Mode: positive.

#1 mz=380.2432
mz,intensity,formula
380.2447,100,C21H34NO5+ precursor
288.1806,12,C14H26NO5+ (C7H8 lost)
264.1951,10,C16H26NO2+
103.1086,5,
91.0543,56,C7H7+
86.8799,5,
67.0318,4,
58.0656,7,C3H8N+
55.0014,4,
53.9834,4,
Ion formula probably C21H34NO5+. Confidence 0.79. Elutes at 148 s.

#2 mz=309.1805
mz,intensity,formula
309.1807,100,C16H25N2O4+ precursor
209.1284,31,C11H17N2O2+
101.0601,2,C5H9O2+
55.0549,3,C4H7+
Ion formula probably C16H25N2O4+. Confidence 0.58. Elutes at 148 s.

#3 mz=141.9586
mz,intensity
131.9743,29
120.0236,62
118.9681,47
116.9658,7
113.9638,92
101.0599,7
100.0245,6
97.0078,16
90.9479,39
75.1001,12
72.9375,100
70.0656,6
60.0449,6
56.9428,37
Reads as inorganic or metal-containing ion. Confidence 0.80. Elutes at 151 s.

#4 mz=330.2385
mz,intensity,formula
312.2078,2,
231.1705,7,C11H23N2O3+ (C5H9NO lost)
199.1442,27,C10H19N2O2+
191.1246,2,
172.1527,2,
171.1493,68,C9H19N2O+
132.1019,3,
117.1354,1,
86.0967,4,
72.0811,100,C4H10N+
70.0654,2,
C16H32N3O4+; most likely C16H31N3O4 as [M+H]+. No structure assigned. Confidence 0.99. Elutes at 152 s.
Ranked candidates for C16H31N3O4 [M+H]+: Val-Val-Leu, CC(C)CC(NC(=O)C(NC(=O)C(N)C(C)C)C(C)C)C(=O)O 0.29; Val-Val-Ile, CCC(C)C(NC(=O)C(NC(=O)C(N)C(C)C)C(C)C)C(=O)O 0.18; not listed 0.53

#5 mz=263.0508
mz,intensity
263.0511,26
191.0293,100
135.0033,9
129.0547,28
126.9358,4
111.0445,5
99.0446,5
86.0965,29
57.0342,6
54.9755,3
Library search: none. Ranked ion formulas (unconfirmed): C8H11N2O8+ (73% of fragment height). Top candidate: [M+H]+ of C8H10N2O8. Assuming C8H11N2O8+: fragment formulas: 191.0293 C5H7N2O6+, 135.0033 C2H3N2O5+, 129.0547 C6H9O3+, 111.0445 C6H7O2+, 99.0446 C5H7O2+, 57.0342 C3H5O+. Elutes at 152 s.

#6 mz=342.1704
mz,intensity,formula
342.1716,100,C20H24NO4+ precursor
340.3326,6,
297.1125,55,C18H17O4+ (C2H7N lost)
265.0859,33,C17H13O3+ (C3H11NO lost)
170.8854,7,
86.0965,6,C5H12N+
84.9218,5,
58.0657,39,C3H8N+
Ion formula C20H24NO4+; adduct and structure open. Confidence 1.00. Elutes at 154 s.
Ranked candidates for C20H23NO4 [M+H]+: Magnoflorine, COc1cc2c3c(c1[O-])-c1c(ccc(OC)c1O)CC3[N+](C)(C)CC2 0.30; not listed 0.70

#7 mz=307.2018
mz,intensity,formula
307.2021,5,C17H27N2O3+ precursor
247.1796,22,
229.2805,3,
204.1345,3,
183.1216,4,
182.1177,100,C10H16NO2+
164.1073,6,C10H14NO+
126.0916,5,C7H12NO+
122.0964,30,C8H12N+
Ion formula probably C17H27N2O3+. Confidence 0.51. Elutes at 155 s.

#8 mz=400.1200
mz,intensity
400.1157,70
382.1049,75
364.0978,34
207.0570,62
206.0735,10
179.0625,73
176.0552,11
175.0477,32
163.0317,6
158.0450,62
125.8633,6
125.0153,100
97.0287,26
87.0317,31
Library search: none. No confident formula. By mass alone: 158.0450 C6H8NO4+, 97.0287 C5H5O2+. Elutes at 155 s.

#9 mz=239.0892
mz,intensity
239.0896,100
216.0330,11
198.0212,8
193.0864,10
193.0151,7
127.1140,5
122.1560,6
Ion formula probably C10H16NaO5+. This ion alone may not settle the call. Elutes at 155 s.

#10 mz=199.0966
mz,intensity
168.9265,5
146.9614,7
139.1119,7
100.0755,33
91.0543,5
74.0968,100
Ion formula probably C10H15O4+. This scan alone may not settle the call. Some main peaks are unassigned, so the spectrum may be mixed. Elutes at 155 s.

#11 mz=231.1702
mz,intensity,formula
210.9227,7,
175.1114,5,
151.1882,5,
118.8405,5,
88.0760,10,C4H10NO+
86.0966,100,C5H12N+
86.0602,5,C4H8NO+
84.9601,10,
73.9207,6,
72.0813,5,C4H10N+
69.0702,5,C5H9+
[M+H]+ of C11H22N2O3; a weak lead is H-Ile-Val-OH, CCC(C)C(N)C(=O)NC(C(=O)O)C(C)C or something close to it. Likely class: Carboxylic acids and derivatives. Confidence 0.55. Elutes at 156 s.
Ranked candidates for C11H22N2O3 [M+H]+: H-Ile-Val-OH, CCC(C)C(N)C(=O)NC(C(=O)O)C(C)C 0.38; Leucylvaline, CC(C)CC(N)C(=O)NC(C(=O)O)C(C)C 0.06; not listed 0.56

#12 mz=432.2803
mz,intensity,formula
415.2540,9,C18H39O10+ (NH3 lost)
371.2274,1,
327.2012,1,
239.1485,1,
221.1388,2,
177.1124,15,C8H17O4+ (piece *CCOCCOCCOCCO)
134.0893,2,
133.0860,59,C6H13O3+ (piece *CCOCCOCCO)
131.0705,2,
107.0703,2,
90.0631,2,
89.0599,100,C4H9O2+ (piece *CCOCCO)
87.0443,5,C4H7O2+
73.0651,1,
[M+NH4]+ of C18H38O10, probably Nonaethylene glycol, OCCOCCOCCOCCOCCOCCOCCOCCOCCO. Confidence 0.88. Elutes at 157 s.
Ranked candidates for C18H38O10 [M+NH4]+: Nonaethylene glycol, OCCOCCOCCOCCOCCOCCOCCOCCOCCO 0.88; not listed 0.12

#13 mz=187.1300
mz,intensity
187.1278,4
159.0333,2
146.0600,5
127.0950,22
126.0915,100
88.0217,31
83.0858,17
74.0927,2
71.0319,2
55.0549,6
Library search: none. No confident formula. By mass alone: 126.0915 C7H12NO+. Elutes at 158 s.

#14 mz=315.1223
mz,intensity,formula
297.1119,96,C18H17O4+ (H2O lost)
279.1014,94,C18H15O3+ (2 H2O lost)
251.1094,6,
223.1142,4,
218.7773,4,
205.0860,58,C12H13O3+
187.0750,41,C12H11O2+
179.0716,7,
161.0602,5,C10H9O2+
149.0599,100,C9H9O2+
147.0445,5,C9H7O2+
145.0649,36,C10H9O+
127.1487,4,
123.0440,47,C7H7O2+
[M+H]+ of C18H18O5; a weak lead is 5-Hydroxyenterolactone, O=C1OCC(Cc2cccc(O)c2)C1Cc1cc(O)cc(O)c1 or something close to it. Confidence 0.51. Elutes at 160 s.
Ranked candidates for C18H18O5 [M+H]+: 4-Hydroxyenterolactone, O=C1OCC(Cc2cccc(O)c2)C1Cc1ccc(O)c(O)c1 0.14; 4'-Hydroxyenterolactone, O=C1OCC(Cc2ccc(O)c(O)c2)C1Cc1cccc(O)c1 0.11; 5-Hydroxyenterolactone, O=C1OCC(Cc2cccc(O)c2)C1Cc1cc(O)cc(O)c1 0.05; 2'-Hydroxyenterolactone, O=C1OCC(Cc2cccc(O)c2O)C1Cc1cccc(O)c1 0.05; 2-Hydroxyenterolactone, O=C1OCC(Cc2cccc(O)c2)C1Cc1cccc(O)c1O 0.04; not listed 0.61

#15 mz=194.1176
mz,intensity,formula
194.1176,100,C11H16NO2+ precursor
166.1230,4,C10H16NO+ (CO lost)
147.0808,6,C10H11O+ (CH5NO lost)
138.1281,7,C9H16N+ (C2O2 lost)
135.0442,55,C8H7O2+ (C3H9N lost)
130.9890,5,
129.9787,3,
124.1120,5,C8H14N+ (C3H2O2 lost)
123.0919,6,
112.9784,4,
111.9683,6,
71.9522,9,
58.0657,18,C3H8N+
55.0547,4,C4H7+
[M]+ of C11H16NO2; a weak lead is (4-carboxyphenyl)methyl-trimethylazanium, C[N+](C)(C)Cc1ccc(C(=O)O)cc1 or something close to it. Confidence 0.50. Elutes at 162 s.
Ranked candidates for C11H16NO2 [M]+: (4-carboxyphenyl)methyl-trimethylazanium, C[N+](C)(C)Cc1ccc(C(=O)O)cc1 0.28; (3-carboxyphenyl)methyl-trimethylazanium, C[N+](C)(C)Cc1cccc(C(=O)O)c1 0.03; not listed 0.69

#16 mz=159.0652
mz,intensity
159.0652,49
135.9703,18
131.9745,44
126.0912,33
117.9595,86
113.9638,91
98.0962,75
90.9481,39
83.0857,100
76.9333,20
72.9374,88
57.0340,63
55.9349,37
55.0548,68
Ion formula probably C7H11O4+. This scan alone may not settle the call. Some main peaks are unassigned, so the spectrum may be mixed. Elutes at 162 s.

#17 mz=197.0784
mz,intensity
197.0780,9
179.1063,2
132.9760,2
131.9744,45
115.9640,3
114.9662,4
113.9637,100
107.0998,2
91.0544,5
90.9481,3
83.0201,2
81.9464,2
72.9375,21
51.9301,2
Reads as inorganic or metal-containing ion. Confidence 0.80. Elutes at 162 s.

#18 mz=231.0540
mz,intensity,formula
231.0546,100,C6H17O5P2+ precursor
213.0432,67,C6H15O4P2+ (H2O lost)
192.9113,6,
185.0963,7,
143.0850,5,
119.0871,5,
111.0437,5,C6H7O2+
86.0601,8,
84.9599,7,
64.9838,5,
[M+H]+ of C6H16O5P2; best candidate, uncertain: [hydroxy(propyl)phosphoryl]oxy-propylphosphinic acid, CCCP(=O)(O)OP(=O)(O)CCC. Confidence 0.54. Elutes at 163 s.
Ranked candidates for C6H16O5P2 [M+H]+: [hydroxy(propyl)phosphoryl]oxy-propylphosphinic acid, CCCP(=O)(O)OP(=O)(O)CCC 0.54; not listed 0.46

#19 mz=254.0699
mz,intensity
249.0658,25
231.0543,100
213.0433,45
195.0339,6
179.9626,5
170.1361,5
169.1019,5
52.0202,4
Reads as metal adduct ion. Confidence 0.73. Elutes at 163 s.

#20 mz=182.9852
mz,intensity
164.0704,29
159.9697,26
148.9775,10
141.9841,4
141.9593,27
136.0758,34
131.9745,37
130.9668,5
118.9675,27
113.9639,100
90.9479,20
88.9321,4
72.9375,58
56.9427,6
Reads as inorganic or metal-containing ion. Confidence 0.80. Elutes at 164 s.

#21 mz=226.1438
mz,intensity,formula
197.9099,5,
194.1179,100,C11H16NO2+ (CH4O lost)
166.1225,18,C10H16NO+ (C2H4O2 lost)
152.1072,7,C9H14NO+ (C3H6O2 lost)
138.1279,15,C9H16N+ (C3H4O3 lost)
126.0915,36,C7H12NO+
124.1126,9,C8H14N+
98.0600,8,C5H8NO+
97.1014,5,C7H13+
90.9769,22,
84.9600,6,
83.0858,5,C6H11+
55.0548,8,C4H7+
C12H20NO3+; most likely C12H19NO3 as [M+H]+. No structure assigned. Confidence 0.88. Elutes at 164 s.

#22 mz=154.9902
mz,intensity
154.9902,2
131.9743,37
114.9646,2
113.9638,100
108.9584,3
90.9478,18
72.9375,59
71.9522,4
Reads as inorganic or metal-containing ion. Confidence 0.80. Elutes at 168 s.

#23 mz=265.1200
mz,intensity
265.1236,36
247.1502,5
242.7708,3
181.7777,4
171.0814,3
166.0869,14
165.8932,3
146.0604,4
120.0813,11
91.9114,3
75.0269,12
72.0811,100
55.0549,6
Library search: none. No confident formula. By mass alone: 166.0869 C9H12NO2+, 120.0813 C8H10N+, 72.0811 C4H10N+, 55.0549 C4H7+. Elutes at 169 s.

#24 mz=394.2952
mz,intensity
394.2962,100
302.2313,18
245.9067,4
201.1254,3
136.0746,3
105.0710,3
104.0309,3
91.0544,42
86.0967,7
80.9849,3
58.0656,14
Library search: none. No confident formula. By mass alone: 91.0544 C7H7+, 86.0967 C5H12N+, 58.0656 C3H8N+. Often a marker: 91.0544 (benzyl or tropylium), 86.0967 (leucine or isoleucine immonium); isomers are possible. Elutes at 169 s.

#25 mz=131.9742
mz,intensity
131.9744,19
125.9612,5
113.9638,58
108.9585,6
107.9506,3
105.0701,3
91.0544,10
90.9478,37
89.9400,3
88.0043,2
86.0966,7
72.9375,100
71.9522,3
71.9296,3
Reads as inorganic or metal-containing ion. Confidence 0.80. Elutes at 170 s.

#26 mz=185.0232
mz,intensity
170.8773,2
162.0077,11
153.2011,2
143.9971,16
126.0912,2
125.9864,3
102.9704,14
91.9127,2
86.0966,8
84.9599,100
Probably not a sample metabolite as such: calcium adduct ion, CaC5H9N2O3+. Confidence 0.93. Elutes at 172 s.

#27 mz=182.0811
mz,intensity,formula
165.0742,4,
164.0707,100,C9H10NO2+ (H2O lost)
159.9692,6,
141.9589,6,
140.9514,2,
140.0687,3,
137.0794,3,
136.0758,83,C8H10NO+ (CH2O2 lost)
135.0809,3,
131.9741,6,
116.9723,5,
113.9638,16,
90.9479,3,
72.9374,11,
C9H12NO3+; most likely C9H11NO3 as [M+H]+. No structure assigned. Confidence 0.90. Elutes at 172 s.

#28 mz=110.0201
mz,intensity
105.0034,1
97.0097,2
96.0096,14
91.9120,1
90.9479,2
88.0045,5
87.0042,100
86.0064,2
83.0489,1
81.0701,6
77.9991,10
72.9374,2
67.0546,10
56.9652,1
Probably not a sample metabolite as such: magnesium adduct ion, MgC2H4N3O+. This scan alone may not settle the call. Confidence 0.90. Elutes at 173 s.

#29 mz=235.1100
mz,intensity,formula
235.1085,100,C12H15N2O3+ precursor
217.0973,69,C12H13N2O2+ (H2O lost)
191.0817,61,C10H11N2O2+ (C2H4O lost)
189.1031,9,C11H13N2O+ (CH2O2 lost)
172.1127,4,
147.0917,14,C9H11N2+ (C3H4O3 lost)
58.9975,3,
C12H15N2O3+; most likely C12H14N2O3 as [M+H]+. No structure assigned. Confidence 0.86. Elutes at 173 s.

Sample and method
Sample origin: Rattus norvegicus
MS platform: Q Exactive
Preparation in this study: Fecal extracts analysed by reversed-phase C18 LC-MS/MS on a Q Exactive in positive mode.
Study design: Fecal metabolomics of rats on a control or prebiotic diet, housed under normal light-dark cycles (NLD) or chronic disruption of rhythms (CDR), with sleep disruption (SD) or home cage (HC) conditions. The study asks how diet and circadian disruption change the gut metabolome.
Setting: chronic disruption of rhythms
Treatment: control diet
Material: feces
Project: ONR Primary - Rat - fecal
Keywords: ONR, Stool, metabolomics, sleep, GNPS
Accession: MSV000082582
